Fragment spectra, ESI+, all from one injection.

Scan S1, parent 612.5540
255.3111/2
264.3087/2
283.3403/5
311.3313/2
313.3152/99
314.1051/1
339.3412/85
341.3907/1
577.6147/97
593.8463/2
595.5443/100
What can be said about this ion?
Best ion formula, uncertain: C37H74NO5+. A better scan would help confirm this. Much of the strong signal is not assigned to this ion. Observed at 1400 s.

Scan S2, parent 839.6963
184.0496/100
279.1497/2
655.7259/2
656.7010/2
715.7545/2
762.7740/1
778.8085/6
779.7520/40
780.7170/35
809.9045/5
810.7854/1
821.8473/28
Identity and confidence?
Best ion formula, uncertain: C49H96N2O6P+. A better scan would help confirm this. Observed at 1402 s.

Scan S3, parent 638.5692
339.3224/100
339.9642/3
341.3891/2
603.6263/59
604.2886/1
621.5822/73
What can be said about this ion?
Best ion formula, uncertain: C39H76NO5+. A better scan would help confirm this. Much of the strong signal is not assigned to this ion. Observed at 1404 s.

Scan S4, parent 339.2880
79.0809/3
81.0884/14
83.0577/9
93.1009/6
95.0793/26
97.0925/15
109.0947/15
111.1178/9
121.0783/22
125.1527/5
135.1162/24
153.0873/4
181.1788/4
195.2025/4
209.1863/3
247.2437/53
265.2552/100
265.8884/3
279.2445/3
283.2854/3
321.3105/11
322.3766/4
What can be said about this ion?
Best ion formula, uncertain: C21H39O3+. Observed at 1410 s.

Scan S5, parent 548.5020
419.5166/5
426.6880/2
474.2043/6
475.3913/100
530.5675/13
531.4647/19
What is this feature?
Composition C35H66NO3+; not identified further. A better scan would help confirm this. Much of the strong signal is not assigned to this ion. Observed at 1411 s.

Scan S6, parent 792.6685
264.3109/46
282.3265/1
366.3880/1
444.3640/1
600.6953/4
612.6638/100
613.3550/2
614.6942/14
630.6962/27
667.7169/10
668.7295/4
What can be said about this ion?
Composition C48H90NO7+; not identified further. A better scan would help confirm this. Observed at 1414 s.

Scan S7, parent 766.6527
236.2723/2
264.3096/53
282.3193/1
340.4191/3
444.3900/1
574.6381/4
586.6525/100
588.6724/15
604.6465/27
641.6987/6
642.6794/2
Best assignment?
Composition C46H88NO7+; not identified further. A better scan would help confirm this. Observed at 1415 s.

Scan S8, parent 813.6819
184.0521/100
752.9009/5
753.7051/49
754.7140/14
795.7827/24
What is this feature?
Best ion formula, uncertain: C47H94N2O6P+. Observed at 1418 s.

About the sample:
Organism or sample type: Homo sapiens
Instrument: LTQ Velos ETD
Method: LC-MS/MS lipidomics, positive mode
Material: blood plasma
Project: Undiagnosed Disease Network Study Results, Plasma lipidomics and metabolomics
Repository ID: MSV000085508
